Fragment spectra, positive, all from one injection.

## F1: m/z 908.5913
339.267	5% "C24H35O+"
464.281	100% "C22H42NO9+"
465.285	29%
466.285	8%
482.293	14% "C22H44NO10+"
500.302	10%
-> Tentative composition C52H82N3O10+. This ion alone may not settle the call. Estimated probability 0.52. Retention 4.4 min.

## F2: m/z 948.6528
337.249	13%
399.325	5% "C27H43O2+"
412.283	97% "C26H38NO3+"
413.287	30%
414.295	5% "C21H40N3O5+"
417.337	6%
426.292	5%
430.294	97% "C26H40NO4+"
431.298	31%
432.292	4% "C22H42NO7+"
448.305	59% "C26H42NO5+"
449.305	16%
450.312	4%
453.353	4%
464.282	20% "C22H42NO9+"
465.294	6% "C25H41N2O6+"
466.210	5% "C29H28N3O3+"
466.314	100% "C26H44NO6+"
467.320	31%
468.321	6%
-> Tentative composition C52H90N3O12+. This ion alone may not settle the call. Estimated probability 0.70. Retention 4.6 min.

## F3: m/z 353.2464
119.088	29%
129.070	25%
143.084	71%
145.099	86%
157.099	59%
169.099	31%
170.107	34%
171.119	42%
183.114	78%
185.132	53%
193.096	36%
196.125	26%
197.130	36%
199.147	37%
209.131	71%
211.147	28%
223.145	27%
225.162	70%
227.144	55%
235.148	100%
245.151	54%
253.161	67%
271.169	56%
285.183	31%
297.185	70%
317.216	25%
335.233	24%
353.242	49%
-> Ion formula C24H33O2+; adduct and structure open. Retention 4.7 min.

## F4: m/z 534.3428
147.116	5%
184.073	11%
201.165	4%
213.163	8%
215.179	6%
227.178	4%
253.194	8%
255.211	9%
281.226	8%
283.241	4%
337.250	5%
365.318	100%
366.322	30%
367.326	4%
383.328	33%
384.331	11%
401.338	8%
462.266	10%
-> Tentative composition C27H52NO7S+. Retention 5.1 min.

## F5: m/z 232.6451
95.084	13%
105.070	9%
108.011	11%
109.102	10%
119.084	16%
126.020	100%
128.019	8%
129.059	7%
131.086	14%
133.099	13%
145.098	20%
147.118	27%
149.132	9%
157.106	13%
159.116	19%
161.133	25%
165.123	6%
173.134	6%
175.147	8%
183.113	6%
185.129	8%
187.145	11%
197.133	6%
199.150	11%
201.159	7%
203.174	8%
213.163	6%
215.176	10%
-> No confident match or formula. Retention 4.3 min.

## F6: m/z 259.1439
122.060	16% "C7H8NO+ (C8H11NO lost)"
138.089	7%
174.115	8%
186.129	7%
187.090	5%
187.123	7% "C12H15N2+ (C3H4O2 lost)"
188.108	4%
188.133	15%
189.103	14%
199.098	7%
201.072	5%
201.108	7%
202.108	8%
203.127	7%
203.153	11% "C13H19N2+ (C2O2 lost)"
214.125	14%
215.079	5%
215.117	6% "C13H15N2O+ (C2H4O lost)"
216.127	21%
217.133	5%
229.097	4% "C13H13N2O2+ (C2H6 lost)"
230.105	4%
231.103	8%
231.147	100% "C14H19N2O+ (CO lost)"
232.148	14%
259.141	24% "precursor"
-> Tentative composition C15H19N2O2+. A better scan would help confirm this. Estimated probability 0.76. Retention 4.0 min.

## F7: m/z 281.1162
107.050	48% "C7H7O+ (C11H10O2 lost)"
108.049	14%
113.033	11%
121.036	13%
131.039	8%
133.064	11% "C9H9O+ (C9H8O2 lost)"
143.073	7%
145.063	12%
149.023	100% "C8H5O3+ (C10H12 lost)"
150.028	7%
150.075	6%
159.075	7%
161.062	39%
175.109	7%
182.127	13%
187.105	9%
190.086	10%
192.106	7%
217.076	8%
219.018	7%
220.081	9%
221.114	7%
224.016	6%
225.018	10%
234.146	8%
235.111	7% "C17H15O+ (CH2O2 lost)"
263.103	14%
264.124	7%
-> Tentative composition C18H17O3+. Estimated probability 0.80. Retention 3.4 min.
Ranked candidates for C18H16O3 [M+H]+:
  0.07 1-(2-hydroxyphenyl)-5-(2-methoxyphenyl)penta-1,4-dien-3-one, COc1ccccc1C=CC(=O)C=Cc1ccccc1O
  0.04 Cc1ccc(C=CC(=O)C2C=CC=CC(=O)C2=O)c(C)c1
  0.03 Cc1ccc(C)c(C=CC(=O)C2C=CC=CC(=O)C2=O)c1
  0.86 not listed

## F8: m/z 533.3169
109.102	8% "C8H13+"
126.020	9%
145.100	9% "C11H13+"
147.118	7%
159.118	14%
184.071	8%
199.147	12% "C15H19+"
208.063	9%
213.164	19% "C16H21+"
227.142	14% "C16H19O+"
227.177	12% "C17H23+"
241.194	11% "C18H25+"
253.195	17% "C19H25+"
255.209	8% "C19H27+"
281.229	8% "C18H33S+"
319.240	13% "C24H31+"
337.251	32% "C24H33O+ (C3H16O7S lost)"
338.256	10%
363.304	16% "C24H43S+ (C3H6O8 lost)"
381.314	70%
382.316	19%
399.324	100%
400.325	32%
417.334	10%
462.265	67%
463.270	22%
479.278	13% "C27H43O5S+ (3 H2O lost)"
480.275	11%
-> Ion formula C27H49O8S+; adduct and structure open. Likely class: Steroids and steroid derivatives. Estimated probability 0.97. Retention 4.7 min.

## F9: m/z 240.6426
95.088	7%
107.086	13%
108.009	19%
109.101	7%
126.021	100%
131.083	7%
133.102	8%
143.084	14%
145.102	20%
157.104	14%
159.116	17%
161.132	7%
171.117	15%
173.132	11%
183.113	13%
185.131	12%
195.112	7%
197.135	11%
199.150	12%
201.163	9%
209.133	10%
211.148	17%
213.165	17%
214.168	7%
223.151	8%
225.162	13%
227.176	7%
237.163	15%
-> No confident match or formula. Retention 3.9 min.

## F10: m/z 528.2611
126.022	34% "C2H8NO3S+"
157.099	15%
169.101	8% "C13H13+"
183.116	15% "C14H15+"
197.131	16% "C15H17+"
199.147	16% "C15H19+"
208.063	27% "C7H14NO4S+"
209.133	31% "C16H17+"
211.147	19% "C16H19+"
223.148	12% "C17H19+"
225.164	16% "C17H21+"
227.142	48% "C16H19O+"
235.150	19% "C15H23S+"
251.176	11%
253.156	22% "C18H21O+"
261.165	9% "C17H25S+"
269.188	9% "C19H25O+"
279.176	9% "C17H27OS+"
291.207	8%
317.224	47% "C24H29+"
321.223	8% "C20H33OS+"
335.234	100% "C24H31O+ (C2H11NO7S lost)"
349.214	13% "C24H29O2+ (C2H13NO6S lost)"
353.245	15% "C24H33O2+ (C2H9NO6S lost)"
367.228	11%
460.248	57%
478.256	13%
510.242	8%
-> Tentative composition C26H42NO8S+. Likely class: Steroids and steroid derivatives. Estimated probability 0.88. Retention 3.5 min.

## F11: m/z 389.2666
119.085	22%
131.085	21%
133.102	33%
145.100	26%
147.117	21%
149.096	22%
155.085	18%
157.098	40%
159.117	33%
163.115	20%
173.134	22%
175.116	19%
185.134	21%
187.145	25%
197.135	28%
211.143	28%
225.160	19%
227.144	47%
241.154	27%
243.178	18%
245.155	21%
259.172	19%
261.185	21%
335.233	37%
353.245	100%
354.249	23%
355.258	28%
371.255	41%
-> Precursor loses H2O to 371.255, 2 H2O to 353.245, 3 H2O to 335.233. Low-mass fragments fit 155.085 C12H11+, 145.100 C11H13+, 131.085 C10H11+, 119.085 C9H11+. Retention 4.4 min.

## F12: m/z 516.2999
126.021	31% "C2H8NO3S+"
147.117	9% "C11H15+"
159.117	13% "C12H15+"
161.133	11%
185.134	13% "C11H21S+"
199.147	16% "C15H19+"
201.161	13%
208.064	31%
209.133	14% "C16H17+"
211.150	9% "C13H23S+"
213.164	20% "C16H21+"
215.179	16% "C16H23+"
225.164	9% "C17H21+"
227.142	27% "C16H19O+"
227.178	17% "C17H23+"
229.161	12% "C13H25OS+"
319.244	19% "C21H35S+ (C5H11NO7 lost)"
321.258	12%
337.252	43% "C24H33O+ (C2H13NO6S lost)"
338.253	11%
339.268	31%
381.313	25%
399.325	30%
400.329	8%
462.266	45% "C26H40NO4S+ (3 H2O lost)"
463.272	15%
464.281	100%
465.284	25%
-> Ion formula C26H46NO7S+; adduct and structure open. Likely class: Steroids and steroid derivatives. Estimated probability 0.98. Retention 4.8 min.

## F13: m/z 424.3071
121.098	17%
131.083	44%
133.102	16% "C10H13+"
145.101	70% "C11H13+"
147.115	14% "C11H15+"
149.133	18%
157.103	17%
159.116	18% "C12H15+"
171.116	14% "C13H15+"
173.131	100% "C13H17+"
174.139	23% "C13H18+•"
175.149	14%
177.164	14%
185.132	17% "C14H17+"
189.162	32% "C14H21+"
197.132	26% "C15H17+"
199.147	26% "C15H19+"
203.178	16% "C15H23+"
209.126	14%
213.167	19%
215.141	21% "C15H19O+"
253.154	16%
271.172	18%
335.236	26% "C24H31O+ (H11NO4 lost)"
353.246	63% "C24H33O2+ (H9NO3 lost)"
354.253	33% "C24H34O2+•"
355.266	16%
371.257	19% "C24H35O3+ (2 H2O + NH3 lost)"
-> Tentatively 3-Dehydrocholic acid, CC(CCC(=O)O)C1CCC2C3C(O)CC4CC(=O)CCC4(C)C3CC(O)C12C or a related isomer (C24H38O5, [M+NH4]+). A better scan would help confirm this. Estimated probability 0.66. Retention 4.9 min.
Ranked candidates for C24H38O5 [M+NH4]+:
  0.28 3-Dehydrocholic acid, CC(CCC(=O)O)C1CCC2C3C(O)CC4CC(=O)CCC4(C)C3CC(O)C12C
  0.72 not listed

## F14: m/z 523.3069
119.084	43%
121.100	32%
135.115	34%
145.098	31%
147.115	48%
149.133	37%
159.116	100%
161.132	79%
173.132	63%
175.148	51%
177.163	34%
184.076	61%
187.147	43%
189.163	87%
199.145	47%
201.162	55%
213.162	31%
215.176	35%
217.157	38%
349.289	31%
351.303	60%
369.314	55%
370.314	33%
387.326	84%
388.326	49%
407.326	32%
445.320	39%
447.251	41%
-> Low-mass fragments fit 173.132 C13H17+, 161.132 C12H17+, 159.116 C12H15+, 149.133 C11H17+. Retention 5.1 min.

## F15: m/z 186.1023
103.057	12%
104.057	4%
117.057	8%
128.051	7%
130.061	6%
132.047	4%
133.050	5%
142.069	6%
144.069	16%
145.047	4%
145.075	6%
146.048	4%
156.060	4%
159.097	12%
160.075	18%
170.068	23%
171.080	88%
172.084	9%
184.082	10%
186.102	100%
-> Tentative composition C11H12N3+. This spectrum alone may not be enough to confirm it. Retention 4.0 min.

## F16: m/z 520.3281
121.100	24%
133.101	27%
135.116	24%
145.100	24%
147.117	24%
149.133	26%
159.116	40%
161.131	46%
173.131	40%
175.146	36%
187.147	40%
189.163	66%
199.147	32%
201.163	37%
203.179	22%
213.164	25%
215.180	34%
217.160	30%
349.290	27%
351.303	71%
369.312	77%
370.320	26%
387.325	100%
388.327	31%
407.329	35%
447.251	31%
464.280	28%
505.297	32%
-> Low-mass fragments fit 161.131 C12H17+, 159.116 C12H15+, 149.133 C11H17+, 147.117 C11H15+, 145.100 C11H13+, 135.116 C10H15+, 133.101 C10H13+, 121.100 C9H13+. Retention 5.1 min.

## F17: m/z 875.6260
157.086	7%
253.194	7% "C19H25+"
298.270	25%
337.250	4% "C24H33O+"
355.261	24% "C24H35O2+"
356.269	8%
373.273	19% "C24H37O3+"
374.280	5%
381.315	8% "C27H41O+"
395.292	11% "C27H39O2+"
399.324	10% "C27H43O2+"
413.304	100% "C27H41O3+"
414.305	32%
415.303	9% "C23H43O6+"
417.335	10% "C27H45O3+"
431.316	52%
432.318	13%
433.316	7% "C23H45O7+"
450.325	5%
462.264	5%
464.287	7%
470.290	20% "C28H40NO5+"
470.383	4% "C27H52NO5+"
471.287	5%
-> Tentative composition C50H87N2O10+. This ion alone may not settle the call. Estimated probability 0.51. Retention 5.1 min.

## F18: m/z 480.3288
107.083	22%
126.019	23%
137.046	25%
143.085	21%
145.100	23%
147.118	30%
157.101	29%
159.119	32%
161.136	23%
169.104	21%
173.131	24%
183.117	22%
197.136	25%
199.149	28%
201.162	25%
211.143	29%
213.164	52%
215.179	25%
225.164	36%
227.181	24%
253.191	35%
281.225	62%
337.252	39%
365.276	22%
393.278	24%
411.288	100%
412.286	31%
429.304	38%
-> Ion formula C27H46NO6+; adduct and structure open. Retention 4.9 min.

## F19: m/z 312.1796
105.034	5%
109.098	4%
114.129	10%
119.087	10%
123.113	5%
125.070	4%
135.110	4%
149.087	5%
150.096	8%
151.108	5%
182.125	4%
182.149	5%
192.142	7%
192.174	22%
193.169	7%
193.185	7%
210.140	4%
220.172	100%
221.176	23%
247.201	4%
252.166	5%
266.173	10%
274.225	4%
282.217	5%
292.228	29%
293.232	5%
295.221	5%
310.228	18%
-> Tentative composition C16H26NO5+. A better scan would help confirm this. Some main peaks are unassigned, so the spectrum may be mixed. Retention 4.3 min.

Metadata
Source given for the study: animalia
Instrument: maXis
Preparation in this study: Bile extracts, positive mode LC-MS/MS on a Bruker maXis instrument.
Method: positive mode LC-MS/MS, maXis
Material: bile
Data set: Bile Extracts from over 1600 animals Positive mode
